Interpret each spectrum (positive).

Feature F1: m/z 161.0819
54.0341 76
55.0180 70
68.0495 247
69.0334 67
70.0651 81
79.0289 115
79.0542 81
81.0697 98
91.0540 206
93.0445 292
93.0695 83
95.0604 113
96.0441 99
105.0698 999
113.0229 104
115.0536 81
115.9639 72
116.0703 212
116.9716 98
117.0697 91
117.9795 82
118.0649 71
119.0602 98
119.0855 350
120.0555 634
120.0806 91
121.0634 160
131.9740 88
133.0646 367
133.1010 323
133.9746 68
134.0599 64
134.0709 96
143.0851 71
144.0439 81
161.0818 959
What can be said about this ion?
Best ion formula, uncertain: C8H9N4+. RT = 10 s

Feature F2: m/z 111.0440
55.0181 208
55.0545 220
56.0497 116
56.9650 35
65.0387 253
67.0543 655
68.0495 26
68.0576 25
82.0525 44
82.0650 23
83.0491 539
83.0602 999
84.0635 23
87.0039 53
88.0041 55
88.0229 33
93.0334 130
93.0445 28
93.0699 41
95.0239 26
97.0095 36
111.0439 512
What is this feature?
The ion is C6H7O2+. Confidence 0.98. RT = 17 s.
Peak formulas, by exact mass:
  111.0439 = precursor
  93.0334 = C6H5O+ (H2O lost)
  83.0491 = C5H7O+ (CO lost)
  67.0543 = C5H7+ (CO2 lost)
  65.0387 = C5H5+ (CH2O2 lost)
  55.0545 = C4H7+ (C2O2 lost)
  55.0181 = C3H3O+ (C3H4O lost)

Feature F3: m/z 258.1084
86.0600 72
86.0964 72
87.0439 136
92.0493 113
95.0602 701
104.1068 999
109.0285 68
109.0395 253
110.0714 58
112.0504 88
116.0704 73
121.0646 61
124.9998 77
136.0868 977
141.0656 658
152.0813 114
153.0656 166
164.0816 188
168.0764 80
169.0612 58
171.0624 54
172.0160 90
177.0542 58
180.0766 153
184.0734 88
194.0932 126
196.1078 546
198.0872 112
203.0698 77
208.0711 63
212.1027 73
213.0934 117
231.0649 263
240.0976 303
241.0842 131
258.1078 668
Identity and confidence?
Ion C10H16N3O5+, likely [M+H]+ of C10H15N3O5; structure open. Confidence 0.90. RT = 19 s.
Peak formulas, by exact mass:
  258.1078 = precursor
  240.0976 = C10H14N3O4+ (H2O lost)
  212.1027 = C9H14N3O3+ (CH2O2 lost)
  208.0711 = C9H10N3O3+ (CH6O2 lost)
  198.0872 = C8H12N3O3+ (C2H4O2 lost)
  196.1078 = C9H14N3O2+ (CH2O3 lost)
  180.0766 = C8H10N3O2+ (C2H6O3 lost)
  169.0612 = C7H9N2O3+ (C3H7NO2 lost)
  168.0764 = C7H10N3O2+ (C3H6O3 lost)
  164.0816 = C8H10N3O+ (C2H6O4 lost)
  153.0656 = C7H9N2O2+
  152.0813 = C7H10N3O+
  141.0656 = C6H9N2O2+
  136.0868 = C7H10N3+
  121.0646 = C8H9O+
  116.0704 = C5H10NO2+
  112.0504 = C4H6N3O+
  110.0714 = C5H8N3+
  109.0395 = C5H5N2O+
  109.0285 = C6H5O2+
  95.0602 = C5H7N2+
  92.0493 = C6H6N+
  87.0439 = C4H7O2+
  86.0964 = C5H12N+
  86.0600 = C4H8NO+

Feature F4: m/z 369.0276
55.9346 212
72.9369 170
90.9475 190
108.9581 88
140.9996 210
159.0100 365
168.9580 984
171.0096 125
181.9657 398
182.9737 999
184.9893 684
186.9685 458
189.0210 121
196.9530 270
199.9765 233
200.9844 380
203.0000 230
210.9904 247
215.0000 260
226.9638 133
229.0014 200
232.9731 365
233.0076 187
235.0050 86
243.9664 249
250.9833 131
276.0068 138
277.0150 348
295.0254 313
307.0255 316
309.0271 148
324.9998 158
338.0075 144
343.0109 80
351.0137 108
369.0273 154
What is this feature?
Probably not a sample metabolite as such: iron adduct ion, FeC15H16NO5Na+. Confidence 0.88. RT = 23 s

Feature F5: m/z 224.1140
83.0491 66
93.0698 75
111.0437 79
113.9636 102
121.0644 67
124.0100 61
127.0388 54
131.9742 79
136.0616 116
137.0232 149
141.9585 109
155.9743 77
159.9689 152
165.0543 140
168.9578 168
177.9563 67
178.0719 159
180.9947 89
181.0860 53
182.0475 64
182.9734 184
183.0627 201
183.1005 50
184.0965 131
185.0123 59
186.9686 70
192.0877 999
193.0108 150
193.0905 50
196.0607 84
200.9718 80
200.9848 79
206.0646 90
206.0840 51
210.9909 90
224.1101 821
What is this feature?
Losses from the precursor: CH4O to 192.0877, C2H6O to 178.0719. Small ions: 136.0616 C5H6N5+, 93.0698 C7H9+. RT = 25 s

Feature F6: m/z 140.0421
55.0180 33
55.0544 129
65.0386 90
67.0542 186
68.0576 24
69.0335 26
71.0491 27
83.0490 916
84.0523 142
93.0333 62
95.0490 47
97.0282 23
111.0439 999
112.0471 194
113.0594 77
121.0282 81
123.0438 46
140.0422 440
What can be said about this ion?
The ion is C7H7O3+. What was isolated is the M+1 isotope of that ion. Confidence 0.98. RT = 29 s

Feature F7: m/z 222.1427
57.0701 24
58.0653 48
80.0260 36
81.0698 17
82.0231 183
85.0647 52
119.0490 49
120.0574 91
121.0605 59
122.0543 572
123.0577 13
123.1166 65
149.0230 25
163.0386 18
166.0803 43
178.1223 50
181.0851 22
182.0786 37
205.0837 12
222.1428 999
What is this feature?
Best ion formula, uncertain: C11H23ClNO+. What was isolated is the M+2 isotope of that ion. RT = 30 s

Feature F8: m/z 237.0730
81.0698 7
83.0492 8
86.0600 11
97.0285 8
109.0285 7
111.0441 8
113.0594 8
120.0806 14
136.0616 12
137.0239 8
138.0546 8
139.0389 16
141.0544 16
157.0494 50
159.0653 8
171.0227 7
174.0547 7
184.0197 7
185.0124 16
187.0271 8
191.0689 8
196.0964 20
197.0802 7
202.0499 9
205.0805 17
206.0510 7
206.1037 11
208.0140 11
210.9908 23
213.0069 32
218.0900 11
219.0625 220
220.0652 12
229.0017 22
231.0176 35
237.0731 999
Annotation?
Best ion formula, uncertain: C10H14NaO5+. Confidence 0.82. RT = 30 s.
Peak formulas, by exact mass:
  237.0731 = precursor
  219.0625 = C10H12NaO4+ (H2O lost)
  157.0494 = C7H9O4+ (C3H5NaO lost)
  141.0544 = C7H9O3+ (C3H5NaO2 lost)
  139.0389 = C7H7O3+ (C3H7NaO2 lost)

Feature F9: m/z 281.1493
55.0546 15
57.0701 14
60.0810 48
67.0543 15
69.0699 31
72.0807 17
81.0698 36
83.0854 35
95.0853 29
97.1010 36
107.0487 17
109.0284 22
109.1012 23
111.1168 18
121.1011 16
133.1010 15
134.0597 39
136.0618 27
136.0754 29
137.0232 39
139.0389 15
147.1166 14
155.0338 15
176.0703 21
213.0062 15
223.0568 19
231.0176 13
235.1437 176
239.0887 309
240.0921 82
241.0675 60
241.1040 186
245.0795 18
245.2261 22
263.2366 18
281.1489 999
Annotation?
Best ion formula, uncertain: C14H21N2O4+. This scan alone may not settle the call. RT = 34 s

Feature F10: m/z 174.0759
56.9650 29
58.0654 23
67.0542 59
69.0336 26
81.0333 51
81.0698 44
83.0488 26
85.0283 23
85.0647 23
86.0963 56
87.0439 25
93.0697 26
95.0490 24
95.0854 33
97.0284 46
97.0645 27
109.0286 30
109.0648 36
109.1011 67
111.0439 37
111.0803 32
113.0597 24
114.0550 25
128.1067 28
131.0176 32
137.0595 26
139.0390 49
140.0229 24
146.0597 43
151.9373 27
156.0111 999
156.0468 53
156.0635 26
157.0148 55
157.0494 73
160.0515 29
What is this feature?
Best ion formula, uncertain: C7H12NO4+. Much of the strong signal is not assigned to this ion. RT = 35 s

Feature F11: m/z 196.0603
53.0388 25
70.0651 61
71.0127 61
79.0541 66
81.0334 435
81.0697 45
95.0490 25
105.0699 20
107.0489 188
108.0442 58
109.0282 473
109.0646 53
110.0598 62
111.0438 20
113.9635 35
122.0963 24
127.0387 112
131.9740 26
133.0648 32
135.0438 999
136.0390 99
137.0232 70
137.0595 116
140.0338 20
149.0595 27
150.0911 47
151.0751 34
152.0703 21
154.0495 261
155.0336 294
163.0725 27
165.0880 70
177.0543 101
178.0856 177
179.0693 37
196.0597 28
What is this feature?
Ion C9H10NO4+, likely [M+H]+ of C9H9NO4; structure open. Confidence 0.78. RT = 36 s.
Peak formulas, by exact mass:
  196.0597 = precursor
  155.0336 = C7H7O4+ (C2H3N lost)
  154.0495 = C7H8NO3+ (C2H2O lost)
  137.0595 = C8H9O2+ (CHNO2 lost)
  137.0232 = C7H5O3+ (C2H5NO lost)
  136.0390 = C7H6NO2+ (C2H4O2 lost)
  135.0438 = C8H7O2+ (CH3NO2 lost)
  127.0387 = C6H7O3+ (C3H3NO lost)
  110.0598 = C6H8NO+ (C3H2O3 lost)
  109.0646 = C7H9O+ (C2HNO3 lost)
  109.0282 = C6H5O2+ (C3H5NO2 lost)
  108.0442 = C6H6NO+ (C3H4O3 lost)
  107.0489 = C7H7O+ (C2H3NO3 lost)
  81.0697 = C6H9+
  81.0334 = C5H5O+
  79.0541 = C6H7+
  71.0127 = C3H3O2+

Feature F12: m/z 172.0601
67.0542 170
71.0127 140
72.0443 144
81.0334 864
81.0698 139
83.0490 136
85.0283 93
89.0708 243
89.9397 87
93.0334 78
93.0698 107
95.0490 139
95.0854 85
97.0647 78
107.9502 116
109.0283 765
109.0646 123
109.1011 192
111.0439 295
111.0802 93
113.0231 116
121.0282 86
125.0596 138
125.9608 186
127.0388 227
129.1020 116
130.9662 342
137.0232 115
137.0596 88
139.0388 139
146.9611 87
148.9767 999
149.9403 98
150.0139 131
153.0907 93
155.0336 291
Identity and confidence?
Ion C7H10NO4+, likely [M+NH4]+ of C7H6O4; structure open. Confidence 0.77. RT = 36 s.
Peak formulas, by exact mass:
  155.0336 = C7H7O4+ (NH3 lost)
  137.0232 = C7H5O3+ (H2O + NH3 lost)
  127.0388 = C6H7O3+ (CH3NO lost)
  113.0231 = C5H5O3+ (C2H5NO lost)
  111.0439 = C6H7O2+ (CH3NO2 lost)
  109.0283 = C6H5O2+ (CH5NO2 lost)
  97.0647 = C6H9O+ (CHNO3 lost)
  95.0490 = C6H7O+ (CH3NO3 lost)
  93.0334 = C6H5O+ (CH5NO3 lost)
  85.0283 = C4H5O2+ (C3H5NO2 lost)
  83.0490 = C5H7O+ (C2H3NO3 lost)
  81.0698 = C6H9+ (CHNO4 lost)
  81.0334 = C5H5O+ (C2H5NO3 lost)
  71.0127 = C3H3O2+
  67.0542 = C5H7+

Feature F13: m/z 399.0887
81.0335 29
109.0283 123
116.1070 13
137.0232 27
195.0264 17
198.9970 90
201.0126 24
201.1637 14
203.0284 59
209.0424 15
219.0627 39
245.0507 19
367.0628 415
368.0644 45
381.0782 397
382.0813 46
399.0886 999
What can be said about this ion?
Ion C15H20NaO11+, likely [M+Na]+ of C15H20O11; structure open. Another ion of the same compound would help confirm this. Confidence 0.89. RT = 36 s.
Peak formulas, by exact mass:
  399.0886 = precursor
  381.0782 = C15H18NaO10+ (H2O lost)
  367.0628 = C14H16NaO10+ (CH4O lost)
  245.0507 = C6H13O10+
  219.0627 = C10H12NaO4+
  195.0264 = C7H8NaO5+
  137.0232 = C7H5O3+
  109.0283 = C6H5O2+
  81.0335 = C5H5O+

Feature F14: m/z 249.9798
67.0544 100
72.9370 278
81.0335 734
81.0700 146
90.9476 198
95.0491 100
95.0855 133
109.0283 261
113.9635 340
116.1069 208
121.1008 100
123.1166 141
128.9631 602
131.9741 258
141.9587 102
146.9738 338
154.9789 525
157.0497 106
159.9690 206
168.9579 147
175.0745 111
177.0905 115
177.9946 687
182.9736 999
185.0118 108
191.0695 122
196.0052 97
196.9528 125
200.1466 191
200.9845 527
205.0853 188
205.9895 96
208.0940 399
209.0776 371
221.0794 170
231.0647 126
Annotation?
Probably not a sample metabolite as such: iron adduct ion, FeC9H8NO4+. Confidence 0.68. RT = 41 s

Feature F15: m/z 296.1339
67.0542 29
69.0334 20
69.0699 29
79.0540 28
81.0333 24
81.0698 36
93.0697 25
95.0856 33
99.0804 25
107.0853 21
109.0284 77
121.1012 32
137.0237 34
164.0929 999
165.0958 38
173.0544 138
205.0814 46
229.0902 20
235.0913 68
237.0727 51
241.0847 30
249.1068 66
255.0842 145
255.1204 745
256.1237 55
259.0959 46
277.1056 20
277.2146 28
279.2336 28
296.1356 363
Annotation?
Ion C12H18N5O4+, likely [M+H]+ of C12H17N5O4; structure open. This scan alone may not settle the call. Confidence 0.77. RT = 44 s.
Peak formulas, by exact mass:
  296.1356 = precursor
  255.1204 = C11H17N3O4+•
  164.0929 = C7H10N5+
  109.0284 = C6H5O2+
Structure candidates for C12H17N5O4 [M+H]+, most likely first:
  N6,N6-Dimethyladenosine, CN(C)c1ncnc2c1ncn2C1OC(CO)C(O)C1O: 28%
  something else: 72%

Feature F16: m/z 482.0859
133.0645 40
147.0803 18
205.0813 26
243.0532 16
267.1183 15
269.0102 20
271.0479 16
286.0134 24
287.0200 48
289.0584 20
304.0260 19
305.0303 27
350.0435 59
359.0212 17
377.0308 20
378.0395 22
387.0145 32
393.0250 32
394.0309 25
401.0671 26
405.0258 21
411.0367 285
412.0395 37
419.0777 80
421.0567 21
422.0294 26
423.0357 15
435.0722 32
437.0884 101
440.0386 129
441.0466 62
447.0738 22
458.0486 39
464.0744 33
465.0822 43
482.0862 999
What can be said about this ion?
Losses from the precursor: H2O to 464.0744, C3H6 to 440.0386, C5H8O4 to 350.0435. Candidate ion formulas, none certain: C27H16NO8+ (score 0.82, explains 84%); C19H20N3O10S+ (score 0.12, explains 88%). RT = 49 s

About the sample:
Sample origin: Alternaria
Mass spectrometer: Q Exactive
Preparation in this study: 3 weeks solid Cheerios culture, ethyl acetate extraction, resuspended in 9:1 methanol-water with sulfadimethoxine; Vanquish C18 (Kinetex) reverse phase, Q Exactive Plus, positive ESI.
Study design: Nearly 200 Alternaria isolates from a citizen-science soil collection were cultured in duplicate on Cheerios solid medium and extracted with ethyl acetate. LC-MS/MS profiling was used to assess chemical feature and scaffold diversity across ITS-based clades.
Time: 3 weeks
Extract: ethyl acetate
Material: fungal culture extract
Method: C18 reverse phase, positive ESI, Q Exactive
Data set: Chemical and Genetic Fungal Diversity
Keywords: LCMS, ALTERNARIA
MassIVE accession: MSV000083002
